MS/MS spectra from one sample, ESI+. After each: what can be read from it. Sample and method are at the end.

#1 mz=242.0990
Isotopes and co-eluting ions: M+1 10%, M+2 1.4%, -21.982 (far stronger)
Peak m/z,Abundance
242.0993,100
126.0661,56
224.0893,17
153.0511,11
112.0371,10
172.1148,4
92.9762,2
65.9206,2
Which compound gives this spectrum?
Composition C9H17NNaO5+; not identified further. This scan alone may not settle the call. Retention 3.8 min. CE 35.

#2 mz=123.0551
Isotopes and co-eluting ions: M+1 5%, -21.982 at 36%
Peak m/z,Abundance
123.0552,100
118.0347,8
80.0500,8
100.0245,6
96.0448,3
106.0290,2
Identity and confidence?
Peaks explained: 106.0290 C6H4NO+, 96.0448 C5H6NO+, 80.0500 C5H6N+. Tentative composition C6H7N2O+. Retention 3.6 min. CE 35.

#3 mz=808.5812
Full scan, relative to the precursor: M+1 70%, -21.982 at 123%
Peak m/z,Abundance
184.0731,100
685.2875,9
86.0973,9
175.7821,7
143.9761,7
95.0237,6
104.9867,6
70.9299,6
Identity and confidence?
Likely formula C46H82NO8P ([M+H]+, ion C46H83NO8P+). (p = 0.87). Retention 3.7 min. CE 35.

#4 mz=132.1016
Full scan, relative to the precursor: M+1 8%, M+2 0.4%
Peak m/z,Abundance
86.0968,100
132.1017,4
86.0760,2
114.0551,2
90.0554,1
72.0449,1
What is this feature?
Likely formula C6H13NO2 ([M+H]+, ion C6H14NO2+). (p = 0.76). Retention 4.2 min. CE 35.
Ranked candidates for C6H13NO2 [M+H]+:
Isoleucine, CCC(C)C(N)C(=O)O 27%
Leucine, CC(C)CC(N)C(=O)O 6%
something else 67%

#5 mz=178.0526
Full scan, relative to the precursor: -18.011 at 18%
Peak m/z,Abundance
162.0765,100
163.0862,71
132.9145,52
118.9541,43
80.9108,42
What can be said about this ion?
Tentative composition C6H12NO3S+. Some main peaks are unassigned, so the spectrum may be mixed. Retention 3.7 min. CE 35.

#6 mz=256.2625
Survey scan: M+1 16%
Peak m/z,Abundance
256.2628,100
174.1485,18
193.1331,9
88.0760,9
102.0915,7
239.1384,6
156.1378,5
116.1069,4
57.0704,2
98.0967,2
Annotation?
Main product ions: 156.1378 C9H18NO+, 116.1069 C6H14NO+, 102.0915 C5H12NO+, 98.0967 C6H12N+, 88.0760 C4H10NO+, 57.0704 C4H9+. Likely Palmitamide, CCCCCCCCCCCCCCCC(N)=O or a close isomer (C16H33NO, [M+H]+). Retention 2.5 min. CE 35.

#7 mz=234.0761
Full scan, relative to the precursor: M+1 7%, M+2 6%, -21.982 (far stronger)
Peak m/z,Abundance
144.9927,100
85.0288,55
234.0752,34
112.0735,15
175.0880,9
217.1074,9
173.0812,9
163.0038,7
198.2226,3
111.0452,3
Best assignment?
Tentatively C[N+](C)(CCO)CCCS(=O)(=O)[O-] (C7H17NO4S, [M+Na]+). (p = 0.57). Retention 3.9 min. CE 35.
Ranked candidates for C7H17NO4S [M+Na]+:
C[N+](C)(CCO)CCCS(=O)(=O)[O-] 57%
something else 43%

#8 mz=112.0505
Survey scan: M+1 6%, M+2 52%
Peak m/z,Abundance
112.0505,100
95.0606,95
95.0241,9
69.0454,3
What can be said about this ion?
Composition C4H6N3O+; not identified further. Retention 3.4 min. CE 35.

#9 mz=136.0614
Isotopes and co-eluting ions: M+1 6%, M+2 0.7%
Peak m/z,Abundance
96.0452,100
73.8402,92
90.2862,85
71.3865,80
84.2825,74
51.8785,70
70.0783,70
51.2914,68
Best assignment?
Tentative composition C5H6N5+. This scan alone may not settle the call. Some main peaks are unassigned, so the spectrum may be mixed. Retention 3.7 min. CE 35.

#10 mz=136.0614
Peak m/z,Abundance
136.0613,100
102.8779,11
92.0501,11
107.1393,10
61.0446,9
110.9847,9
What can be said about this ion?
Tentative composition C5H6N5+. The spectrum may be mixed. Retention 2.9 min. CE 35.

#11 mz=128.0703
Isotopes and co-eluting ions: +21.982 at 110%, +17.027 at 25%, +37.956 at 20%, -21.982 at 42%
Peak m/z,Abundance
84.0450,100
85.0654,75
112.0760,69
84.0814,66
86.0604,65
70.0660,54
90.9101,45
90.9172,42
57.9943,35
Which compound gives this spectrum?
Fragment formulas: 85.0654 C5H9O+, 84.0450 C4H6NO+. Tentative composition C6H10NO2+. (p = 0.86). Retention 3.5 min. CE 35.

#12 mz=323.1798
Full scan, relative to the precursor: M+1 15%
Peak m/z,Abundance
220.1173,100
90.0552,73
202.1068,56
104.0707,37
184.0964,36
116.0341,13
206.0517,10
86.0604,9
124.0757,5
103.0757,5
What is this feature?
Candidate ion formulas, none certain: C13H27N2O7+ (score 0.43, explains 82%). By mass alone: 124.0757 C7H10NO+, 116.0341 C4H6NO3+, 104.0707 C4H10NO2+, 90.0552 C3H8NO2+, 86.0604 C4H8NO+. Retention 3.3 min. CE 35.

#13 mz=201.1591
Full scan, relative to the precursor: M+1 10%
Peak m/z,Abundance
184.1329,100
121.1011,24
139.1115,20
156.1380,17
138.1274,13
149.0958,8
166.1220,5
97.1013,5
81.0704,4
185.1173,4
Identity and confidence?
Tentatively decanediamide, NC(=O)CCCCCCCCC(N)=O (C10H20N2O2, [M+H]+). Class: Fatty Acyls. (p = 0.63). Retention 2.5 min. CE 35.
Ranked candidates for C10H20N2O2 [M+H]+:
decanediamide, NC(=O)CCCCCCCCC(N)=O 63%
2-methylnonanediamide, CC(CCCCCCC(N)=O)C(N)=O 3%
something else 34%

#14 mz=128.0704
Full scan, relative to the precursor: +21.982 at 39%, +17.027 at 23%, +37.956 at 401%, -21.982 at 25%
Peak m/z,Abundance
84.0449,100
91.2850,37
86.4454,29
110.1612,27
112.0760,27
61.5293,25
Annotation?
Composition C6H10NO2+; not identified further. This scan alone may not settle the call. Retention 3.9 min. CE 35.

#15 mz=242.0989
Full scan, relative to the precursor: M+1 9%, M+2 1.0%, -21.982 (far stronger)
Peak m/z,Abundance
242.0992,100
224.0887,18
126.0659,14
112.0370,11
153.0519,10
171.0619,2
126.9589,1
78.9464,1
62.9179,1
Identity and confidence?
Assigned ions: 224.0887 C9H15NNaO4+, 112.0370 C3H7NNaO2+. Tentatively pantothenic acid, CC(C)(CO)C(O)C(=O)NCCC(=O)O (C9H17NO5, [M+Na]+). (p = 0.60). Retention 3.4 min. CE 35.
Ranked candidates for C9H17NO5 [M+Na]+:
pantothenic acid, CC(C)(CO)C(O)C(=O)NCCC(=O)O 60%
CC(C)(CO)C(O)C(=O)OCCC(N)=O 7%
3-[(2,4-dihydroxy-4-methylpentanoyl)amino]propanoic acid, CC(C)(O)CC(O)C(=O)NCCC(=O)O 5%
2-[(2,4-dihydroxy-3,3-dimethylbutanoyl)amino]propanoic acid, CC(NC(=O)C(O)C(C)(C)CO)C(=O)O 3%
something else 25%

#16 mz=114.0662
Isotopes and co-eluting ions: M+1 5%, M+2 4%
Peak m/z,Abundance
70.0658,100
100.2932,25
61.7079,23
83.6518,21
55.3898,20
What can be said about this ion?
Tentative composition C4H8N3O+. This scan alone may not settle the call. Retention 3.6 min. CE 35.

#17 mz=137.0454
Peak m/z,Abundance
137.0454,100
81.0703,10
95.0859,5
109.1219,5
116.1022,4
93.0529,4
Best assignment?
Tentative composition C5H5N4O+. Retention 3.0 min. CE 35.

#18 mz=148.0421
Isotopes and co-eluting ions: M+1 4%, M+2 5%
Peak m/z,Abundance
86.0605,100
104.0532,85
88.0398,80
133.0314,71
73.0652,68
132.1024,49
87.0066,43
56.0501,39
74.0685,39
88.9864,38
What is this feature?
Fragments: 104.0532 C4H10NS+, 88.0398 C3H6NO2+, 86.0605 C4H8NO+, 73.0652 C4H9O+. Tentative composition C5H10NO2S+. (p = 0.71). Retention 2.4 min. CE 35.

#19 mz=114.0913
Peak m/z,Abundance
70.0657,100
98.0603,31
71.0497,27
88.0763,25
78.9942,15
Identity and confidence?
Fragments: 98.0603 C5H8NO+, 70.0657 C4H8N+. Likely formula C6H11NO ([M+H]+, ion C6H12NO+). (p = 0.77) The spectrum may be mixed. Retention 3.2 min. CE 35.
Ranked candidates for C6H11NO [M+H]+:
2,4,5-trimethyl-2,5-dihydro-1,3-oxazole, CC1=NC(C)OC1C 26%
something else 74%

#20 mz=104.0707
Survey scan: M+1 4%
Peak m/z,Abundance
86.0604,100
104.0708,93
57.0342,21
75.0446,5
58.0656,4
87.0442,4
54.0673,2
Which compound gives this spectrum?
Fragment formulas: 86.0604 C4H8NO+, 57.0342 C3H5O+. [M+H]+ of C4H9NO2; a weak lead is 3-aminoisobutanoic acid, CC(CN)C(=O)O or something close to it. (p = 0.70). Retention 3.7 min. CE 35.
Ranked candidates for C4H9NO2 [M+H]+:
3-aminoisobutanoic acid, CC(CN)C(=O)O 40%
something else 60%

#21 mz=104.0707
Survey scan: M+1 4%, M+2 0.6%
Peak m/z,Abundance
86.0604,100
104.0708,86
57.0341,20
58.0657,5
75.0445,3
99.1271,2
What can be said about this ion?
Fragments: 86.0604 C4H8NO+, 57.0341 C3H5O+. [M+H]+ of C4H9NO2; a weak lead is 3-aminoisobutanoic acid, CC(CN)C(=O)O or something close to it. (p = 0.70). Retention 2.9 min. CE 35.
Ranked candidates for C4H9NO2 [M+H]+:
3-aminoisobutanoic acid, CC(CN)C(=O)O 40%
something else 60%

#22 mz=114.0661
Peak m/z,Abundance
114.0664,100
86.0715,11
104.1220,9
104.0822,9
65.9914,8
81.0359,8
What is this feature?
Composition C4H8N3O+; not identified further. This scan alone may not settle the call. The spectrum may be mixed. Retention 2.8 min. CE 35.

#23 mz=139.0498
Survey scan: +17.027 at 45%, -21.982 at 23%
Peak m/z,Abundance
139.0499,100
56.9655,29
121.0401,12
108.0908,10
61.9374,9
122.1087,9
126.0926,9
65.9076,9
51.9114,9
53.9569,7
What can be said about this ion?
Tentative composition C6H7N2O2+. Retention 3.4 min. CE 35.

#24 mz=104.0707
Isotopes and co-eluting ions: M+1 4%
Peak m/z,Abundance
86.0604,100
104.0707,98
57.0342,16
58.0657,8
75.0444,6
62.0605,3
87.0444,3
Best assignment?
Fragments: 86.0604 C4H8NO+, 58.0657 C3H8N+, 57.0342 C3H5O+. [M+H]+ of C4H9NO2; a weak lead is 3-aminoisobutanoic acid, CC(CN)C(=O)O or something close to it. (p = 0.70). Retention 2.6 min. CE 35.
Ranked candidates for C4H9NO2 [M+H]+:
3-aminoisobutanoic acid, CC(CN)C(=O)O 40%
something else 60%

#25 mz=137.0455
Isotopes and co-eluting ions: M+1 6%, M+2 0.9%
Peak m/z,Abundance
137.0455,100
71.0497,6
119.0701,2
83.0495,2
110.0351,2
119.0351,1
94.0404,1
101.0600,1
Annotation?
Fragments: 119.0351 C5H3N4+, 110.0351 C4H4N3O+, 94.0404 C4H4N3+. Composition C5H5N4O+; not identified further. Retention 4.2 min. CE 35.

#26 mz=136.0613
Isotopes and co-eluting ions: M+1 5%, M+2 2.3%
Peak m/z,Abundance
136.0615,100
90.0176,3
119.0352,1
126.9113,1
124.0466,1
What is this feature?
Tentative composition C5H6N5+. Retention 3.5 min. CE 35.

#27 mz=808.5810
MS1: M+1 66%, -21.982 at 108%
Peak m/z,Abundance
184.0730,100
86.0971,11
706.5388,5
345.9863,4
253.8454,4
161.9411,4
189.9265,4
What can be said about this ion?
Fragments: 184.0730 C5H15NO4P+, 86.0971 C5H12N+. Likely formula C46H82NO8P ([M+H]+, ion C46H83NO8P+). Class: Glycerophospholipids. (p = 0.73). Retention 3.0 min. CE 35.

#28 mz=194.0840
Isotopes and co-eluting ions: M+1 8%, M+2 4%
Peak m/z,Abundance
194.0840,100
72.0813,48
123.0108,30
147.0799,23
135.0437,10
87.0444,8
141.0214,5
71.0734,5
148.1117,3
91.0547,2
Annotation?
Likely formula C7H17NO4S ([M+H-H2O]+, ion C7H16NO3S+). This scan alone may not settle the call. (p = 0.71). Retention 3.2 min. CE 35.
Ranked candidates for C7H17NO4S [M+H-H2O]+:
3-[2-hydroxypropyl(methyl)amino]propane-1-sulfonic acid, CC(O)CN(C)CCCS(=O)(=O)O 32%
something else 68%

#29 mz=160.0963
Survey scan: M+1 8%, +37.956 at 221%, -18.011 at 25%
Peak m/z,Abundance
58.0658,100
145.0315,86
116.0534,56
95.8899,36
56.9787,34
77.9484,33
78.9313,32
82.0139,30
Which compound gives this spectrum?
Tentative composition C7H14NO3+. Some main peaks are unassigned, so the spectrum may be mixed. Retention 2.7 min. CE 35.

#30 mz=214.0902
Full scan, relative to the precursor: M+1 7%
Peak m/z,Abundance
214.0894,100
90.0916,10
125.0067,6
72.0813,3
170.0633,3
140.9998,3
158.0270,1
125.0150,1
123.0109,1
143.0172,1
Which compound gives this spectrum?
Composition C7H18NO4S+; not identified further. What was isolated is the M+2 isotope of that ion. (p = 0.93). Retention 3.8 min. CE 35.

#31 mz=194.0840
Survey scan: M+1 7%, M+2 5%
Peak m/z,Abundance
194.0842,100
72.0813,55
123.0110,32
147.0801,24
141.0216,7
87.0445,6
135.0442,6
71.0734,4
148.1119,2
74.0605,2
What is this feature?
Peaks explained: 123.0110 C3H7O3S+, 72.0813 C4H10N+. Tentative composition C7H16NO3S+. (p = 0.77). Retention 3.9 min. CE 35.

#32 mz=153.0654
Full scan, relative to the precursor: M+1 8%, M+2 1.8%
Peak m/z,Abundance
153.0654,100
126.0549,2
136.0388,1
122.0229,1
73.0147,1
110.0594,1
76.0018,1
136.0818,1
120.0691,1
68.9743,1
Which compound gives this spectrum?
Fragments: 136.0388 C7H6NO2+, 126.0549 C6H8NO2+, 122.0229 C6H4NO2+. Tentative composition C7H9N2O2+. (p = 0.84). Retention 3.1 min. CE 35.
Ranked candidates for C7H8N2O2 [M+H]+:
N1-Methyl-2-pyridone-5-carboxamide, Cn1cc(C(N)=O)ccc1=O 6%
5-methyl-6-oxo-1H-pyridine-3-carboxamide, Cc1cc(C(N)=O)c[nH]c1=O 5%
5-hydroxy-6-methylpyridine-3-carboxamide, Cc1ncc(C(N)=O)cc1O (in silico) 3%
something else 86%

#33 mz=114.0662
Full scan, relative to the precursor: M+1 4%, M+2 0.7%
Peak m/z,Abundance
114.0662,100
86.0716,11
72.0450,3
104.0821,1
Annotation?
[M+H]+ of C4H7N3O, probably Creatinine, CN1CC(=O)NC1=N. (p = 0.71). Retention 4.0 min. CE 35.
Ranked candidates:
Creatinine, CN1CC(=O)NC1=N as [M+H]+ 71%
Creatine, CN(CC(=O)O)C(=N)N as [M+H-H2O]+ 5%
something else 24%

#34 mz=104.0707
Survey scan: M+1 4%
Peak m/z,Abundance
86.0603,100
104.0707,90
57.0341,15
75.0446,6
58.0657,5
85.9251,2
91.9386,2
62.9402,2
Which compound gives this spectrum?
Fragments: 86.0603 C4H8NO+, 75.0446 C3H7O2+, 58.0657 C3H8N+, 57.0341 C3H5O+. [M+H]+ of C4H9NO2; a weak lead is 3-aminoisobutanoic acid, CC(CN)C(=O)O or something close to it. (p = 0.70). Retention 3.3 min. CE 35.
Ranked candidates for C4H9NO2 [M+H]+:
3-aminoisobutanoic acid, CC(CN)C(=O)O 40%
something else 60%

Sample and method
Organism or sample type: Mus musculus
MS platform: Thermo Q Exactive Orbitrap
Sample metadata: treatment: 13C-glucose infusion of dam for 3 hours; health: normal pregnancy (euglycemic); time: embryonic day 15; genotype: wild type dam; material: fetal brain
Dataset: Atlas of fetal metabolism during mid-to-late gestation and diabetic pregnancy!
